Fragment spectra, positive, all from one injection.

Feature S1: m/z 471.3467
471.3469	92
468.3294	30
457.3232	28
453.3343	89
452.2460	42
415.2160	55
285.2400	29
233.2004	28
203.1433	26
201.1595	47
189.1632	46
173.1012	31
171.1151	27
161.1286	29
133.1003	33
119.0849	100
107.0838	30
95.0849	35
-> Composition C30H47O4+; not identified further. Observed at 6.1 min.

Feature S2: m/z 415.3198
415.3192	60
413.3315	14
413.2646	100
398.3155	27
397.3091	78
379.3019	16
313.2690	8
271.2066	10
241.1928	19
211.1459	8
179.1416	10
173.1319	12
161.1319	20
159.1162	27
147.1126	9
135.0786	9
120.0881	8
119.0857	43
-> Composition C27H43O3+; not identified further. Observed at 6.0 min.
Annotated peaks: 119.0857: C9H11+ | 159.1162: C12H15+ | 161.1319: C12H17+ | 173.1319: C13H17+ | 179.1416: C12H19O+ | 211.1459: C16H19+ | 241.1928: C18H25+ | 397.3091: C27H41O2+ loss of H2O | 398.3155: C27H42O2+• | 415.3192: C27H43O3+ precursor

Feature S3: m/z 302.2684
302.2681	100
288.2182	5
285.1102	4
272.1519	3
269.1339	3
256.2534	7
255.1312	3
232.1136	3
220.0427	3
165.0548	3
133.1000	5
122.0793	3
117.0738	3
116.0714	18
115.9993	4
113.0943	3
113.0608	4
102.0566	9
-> Ion formula probably C17H36NO3+. Observed at 6.0 min.

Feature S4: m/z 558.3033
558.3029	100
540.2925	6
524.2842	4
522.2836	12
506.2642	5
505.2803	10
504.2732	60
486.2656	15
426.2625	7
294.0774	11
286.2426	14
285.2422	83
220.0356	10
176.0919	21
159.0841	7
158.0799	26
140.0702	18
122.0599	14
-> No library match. No formula scored well. Neutral losses: 2 H2O to 522.2836, 3 H2O to 504.2732. Low-mass fragments fit 122.0599 C7H8NO+. Observed at 6.2 min.

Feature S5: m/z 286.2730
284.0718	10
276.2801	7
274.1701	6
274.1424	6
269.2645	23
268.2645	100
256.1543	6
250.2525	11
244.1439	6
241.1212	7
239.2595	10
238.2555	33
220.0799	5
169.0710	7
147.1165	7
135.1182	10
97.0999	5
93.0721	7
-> Ion C17H36NO2+, likely [M+H]+ of C17H35NO2; structure open. Observed at 6.2 min.

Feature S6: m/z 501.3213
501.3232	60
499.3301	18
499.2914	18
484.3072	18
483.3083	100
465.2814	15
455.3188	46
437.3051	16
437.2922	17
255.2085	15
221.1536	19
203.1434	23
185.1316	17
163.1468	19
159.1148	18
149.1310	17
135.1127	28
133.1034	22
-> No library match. No formula scored well. Neutral losses: H2O to 483.3083, CH2O2 + H2O to 437.3051. Low-mass fragments fit 163.1468 C12H19+. Observed at 5.9 min.

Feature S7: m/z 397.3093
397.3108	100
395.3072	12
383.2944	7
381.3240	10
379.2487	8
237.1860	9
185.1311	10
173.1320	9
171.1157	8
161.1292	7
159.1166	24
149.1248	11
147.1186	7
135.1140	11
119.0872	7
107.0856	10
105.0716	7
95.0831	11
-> Ion formula probably C27H41O2+. Observed at 6.2 min.

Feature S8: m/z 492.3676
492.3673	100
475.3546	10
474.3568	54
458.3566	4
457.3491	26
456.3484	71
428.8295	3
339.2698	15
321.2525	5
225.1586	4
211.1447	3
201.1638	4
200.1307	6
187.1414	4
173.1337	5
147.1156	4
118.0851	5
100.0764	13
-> Ion formula probably C29H50NO5+. Another ion of the same compound would help confirm this. Observed at 5.9 min.
Annotated peaks: 147.1156: C11H15+ | 201.1638: C15H21+ | 456.3484: C29H46NO3+ loss of 2 H2O | 474.3568: C29H48NO4+ loss of H2O | 492.3673: C29H50NO5+ precursor

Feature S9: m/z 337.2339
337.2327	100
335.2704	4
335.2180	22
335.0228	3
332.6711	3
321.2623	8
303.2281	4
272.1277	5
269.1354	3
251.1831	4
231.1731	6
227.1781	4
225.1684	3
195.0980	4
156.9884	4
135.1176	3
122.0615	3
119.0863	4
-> Composition C18H34NaO4+; not identified further. Another ion of the same compound would help confirm this. Observed at 5.8 min.

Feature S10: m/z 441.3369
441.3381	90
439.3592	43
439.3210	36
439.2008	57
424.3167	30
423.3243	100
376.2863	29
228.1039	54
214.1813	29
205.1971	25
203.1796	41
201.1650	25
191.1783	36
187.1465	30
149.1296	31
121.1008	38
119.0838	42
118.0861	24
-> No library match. No formula scored well. Neutral losses: H2O to 423.3243. Low-mass fragments fit 121.1008 C9H13+, 118.0861 C5H12NO2+. Observed at 6.0 min.

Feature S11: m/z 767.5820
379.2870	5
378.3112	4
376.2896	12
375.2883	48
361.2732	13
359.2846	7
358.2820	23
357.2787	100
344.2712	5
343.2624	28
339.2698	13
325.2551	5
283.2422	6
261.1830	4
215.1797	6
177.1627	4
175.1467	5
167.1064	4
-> [M+H]+ of C48H78O7; a weak lead is CC(CCC(=O)OC1CCC2(C)C(CCC3C2CC(O)C2(C)C(C(C)CCC(=O)O)CCC32)C1)C1CCC2C3CCC4CC(O)CCC4(C)C3CC(O)C12C or something close to it. Likely class: Steroids and steroid derivatives. Observed at 5.8 min.
Candidates for C48H78O7 [M+H]+, with the chance of each: CC(CCC(=O)OC1CCC2(C)C(C1)CC(O)C1C2CCC2(C)C(C(C)CCC(=O)O)CCC12)C1CCC2C3C(O)CC4CC(O)CCC4(C)C3CCC12C, p=0.12 | CC(CCC(=O)OC1CCC2(C)C(CCC3C2CC(O)C2(C)C(C(C)CCC(=O)O)CCC32)C1)C1CCC2C3CCC4CC(O)CCC4(C)C3CC(O)C12C, p=0.08 | CC(CCC(=O)O)C1CCC2C3C(O)CC4CC(OC(=O)CCC(C)C5CCC6C7CCC8CC(O)CCC8(C)C7CC(O)C56C)CCC4(C)C3CCC12C, p=0.03 | CC(CCC(=O)OC1CCC2(C)C(C1)CC(O)C1C2CCC2(C)C(C(C)CCC(=O)O)CCC12)C1CCC2C3CC(O)C4CC(O)CCC4(C)C3CCC12C, p=0.03 | CC(CCC(=O)OC1CC2CC(O)CCC2(C)C2CCC3(C)C(C(C)CCC(=O)O)CCC3C12)C1CCC2C3C(O)CC4CC(O)CCC4(C)C3CCC12C, p=0.03 | other, p=0.71
Annotated peaks: 167.1064: C10H15O2+ | 175.1467: C13H19+ | 177.1627: C13H21+ | 215.1797: C16H23+ | 261.1830: C17H25O2+ | 283.2422: C21H31+ | 343.2624: C23H35O2+ | 357.2787: C24H37O2+ | 361.2732: C23H37O3+ | 375.2883: C24H39O3+

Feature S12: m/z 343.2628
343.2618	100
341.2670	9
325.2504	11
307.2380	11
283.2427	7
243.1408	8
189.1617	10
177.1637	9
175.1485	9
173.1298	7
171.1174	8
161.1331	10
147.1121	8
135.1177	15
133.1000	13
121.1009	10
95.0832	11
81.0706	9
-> Composition C23H35O2+; not identified further. A better scan would help confirm this. Observed at 5.9 min.

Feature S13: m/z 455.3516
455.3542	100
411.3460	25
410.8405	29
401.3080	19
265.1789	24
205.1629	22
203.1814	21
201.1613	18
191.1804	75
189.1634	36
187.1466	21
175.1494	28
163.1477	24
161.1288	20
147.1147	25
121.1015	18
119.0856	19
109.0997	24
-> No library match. No formula scored well. Low-mass fragments fit 163.1477 C12H19+, 121.1015 C9H13+, 119.0856 C9H11+. Observed at 6.2 min.

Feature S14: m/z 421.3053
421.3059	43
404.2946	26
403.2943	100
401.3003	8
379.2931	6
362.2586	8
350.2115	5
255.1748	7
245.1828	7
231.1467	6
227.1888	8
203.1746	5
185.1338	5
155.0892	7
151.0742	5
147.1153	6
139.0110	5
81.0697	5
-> Ion formula probably C24H41N2O4+. Observed at 5.9 min.
Annotated peaks: 81.0697: C6H9+ | 147.1153: C11H15+ | 151.0742: C9H11O2+ | 203.1746: C10H23N2O2+ | 231.1467: C14H19N2O+ | 379.2931: C22H39N2O3+ loss of C2H2O | 403.2943: C24H39N2O3+ loss of H2O | 421.3059: C24H41N2O4+ precursor

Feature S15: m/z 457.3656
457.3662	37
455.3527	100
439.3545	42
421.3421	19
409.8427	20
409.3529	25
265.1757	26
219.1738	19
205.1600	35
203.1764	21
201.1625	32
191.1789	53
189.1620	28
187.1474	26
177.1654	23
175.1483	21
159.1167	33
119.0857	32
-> Ion C30H49O3+, likely [M+H]+ of C30H48O3; structure open. Observed at 6.2 min.
Annotated peaks: 119.0857: C9H11+ | 159.1167: C12H15+ | 175.1483: C13H19+ | 187.1474: C14H19+ | 189.1620: C14H21+ | 191.1789: C14H23+ | 201.1625: C15H21+ | 219.1738: C15H23O+ | 421.3421: C30H45O+ loss of 2 H2O | 439.3545: C30H47O2+ loss of H2O | 457.3662: C30H49O3+ precursor

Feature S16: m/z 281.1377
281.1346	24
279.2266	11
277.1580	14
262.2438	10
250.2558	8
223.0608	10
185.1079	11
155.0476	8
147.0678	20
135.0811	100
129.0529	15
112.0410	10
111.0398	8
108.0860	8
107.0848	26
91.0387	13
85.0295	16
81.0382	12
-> Ion C15H21O5+, likely [M+H]+ of C15H20O5; structure open. Observed at 6.1 min.

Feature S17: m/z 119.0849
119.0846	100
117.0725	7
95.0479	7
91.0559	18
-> Ion formula probably C9H11+. May be an in-source fragment. Observed at 6.1 min.

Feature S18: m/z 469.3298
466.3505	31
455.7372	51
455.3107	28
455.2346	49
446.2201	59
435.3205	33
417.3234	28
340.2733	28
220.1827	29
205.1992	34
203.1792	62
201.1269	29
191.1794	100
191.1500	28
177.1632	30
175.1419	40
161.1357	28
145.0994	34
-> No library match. No formula scored well. Observed at 6.0 min.

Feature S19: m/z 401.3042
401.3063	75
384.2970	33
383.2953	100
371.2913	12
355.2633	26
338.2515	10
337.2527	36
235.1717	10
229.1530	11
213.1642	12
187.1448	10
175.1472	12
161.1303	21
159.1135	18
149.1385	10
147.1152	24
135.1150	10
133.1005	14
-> [M+H-2H2O]+ of C26H44O5; a weak lead is CCOC(=O)CCC(C)C1CCC2C3C(O)C(O)C4CC(O)CCC4(C)C3CCC12C or something close to it. Observed at 6.2 min.
Candidates for C26H44O5 [M+H-2H2O]+, with the chance of each: CCOC(=O)CCC(C)C1CCC2C3C(O)C(O)C4CC(O)CCC4(C)C3CCC12C, p=0.40 | other, p=0.60
Annotated peaks: 133.1005: C10H13+ | 147.1152: C11H15+ | 175.1472: C13H19+ | 213.1642: C16H21+ | 337.2527: C24H33O+ loss of C2H8O2 | 355.2633: C24H35O2+ loss of C2H6O | 371.2913: C25H39O2+ loss of CH2O | 383.2953: C26H39O2+ loss of H2O | 401.3063: C26H41O3+ precursor

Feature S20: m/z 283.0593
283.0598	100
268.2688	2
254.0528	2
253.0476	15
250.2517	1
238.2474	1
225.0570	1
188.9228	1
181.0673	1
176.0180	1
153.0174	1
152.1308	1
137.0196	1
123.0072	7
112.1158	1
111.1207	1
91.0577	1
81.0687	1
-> Ion C16H11O5+, likely [M+H]+ of C16H10O5; structure open. Observed at 6.2 min.
Annotated peaks: 153.0174: C7H5O4+ | 253.0476: C15H9O4+ loss of CH2O | 283.0598: C16H11O5+ precursor

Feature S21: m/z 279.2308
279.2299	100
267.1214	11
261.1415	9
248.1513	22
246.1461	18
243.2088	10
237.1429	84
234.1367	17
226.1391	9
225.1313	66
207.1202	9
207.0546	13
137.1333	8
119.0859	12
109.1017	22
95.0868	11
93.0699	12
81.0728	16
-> Ion formula probably C18H31O2+. Some main peaks are unassigned, so the spectrum may be mixed. Observed at 5.8 min.

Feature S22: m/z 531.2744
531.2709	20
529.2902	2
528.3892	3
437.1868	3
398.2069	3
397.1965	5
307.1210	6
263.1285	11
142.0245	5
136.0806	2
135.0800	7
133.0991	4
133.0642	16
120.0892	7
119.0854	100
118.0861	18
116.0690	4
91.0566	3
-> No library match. No formula scored well. Low-mass fragments fit 119.0854 C9H11+, 118.0861 C5H12NO2+. Observed at 6.1 min.

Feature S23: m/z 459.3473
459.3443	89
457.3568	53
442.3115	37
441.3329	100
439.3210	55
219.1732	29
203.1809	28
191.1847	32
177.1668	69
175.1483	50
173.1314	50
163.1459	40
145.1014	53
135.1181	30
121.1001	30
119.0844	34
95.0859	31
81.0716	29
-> Composition C29H47O4+; not identified further. Observed at 6.0 min.

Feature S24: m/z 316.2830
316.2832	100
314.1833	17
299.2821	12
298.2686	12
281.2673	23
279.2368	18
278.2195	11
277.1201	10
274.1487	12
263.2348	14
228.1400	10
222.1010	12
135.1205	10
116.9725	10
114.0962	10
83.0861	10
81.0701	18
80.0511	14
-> Ion formula probably C18H38NO3+. Observed at 6.0 min.

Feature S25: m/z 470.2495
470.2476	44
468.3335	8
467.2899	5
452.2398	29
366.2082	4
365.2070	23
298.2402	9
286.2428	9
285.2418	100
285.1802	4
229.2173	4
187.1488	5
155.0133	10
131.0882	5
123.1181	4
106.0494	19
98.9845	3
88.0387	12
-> Tentatively the lipid LPS 14:0 (C20H40NO9P, [M+H]+). Observed at 6.2 min.
Annotated peaks: 88.0387: C3H6NO2+ | 106.0494: C3H8NO3+ | 285.2418: C17H33O3+ | 365.2070: C17H34O6P+ | 452.2398: C20H39NO8P+ loss of H2O | 470.2476: C20H41NO9P+ precursor

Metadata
Species: Mus musculus
Mass spectrometer: Bruker impact HD (Q-TOF)
Preparation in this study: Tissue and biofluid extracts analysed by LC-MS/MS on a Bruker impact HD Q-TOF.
Time: embryonic day 17.5
Material: feces
Treatment: saline (vehicle control)
Dataset: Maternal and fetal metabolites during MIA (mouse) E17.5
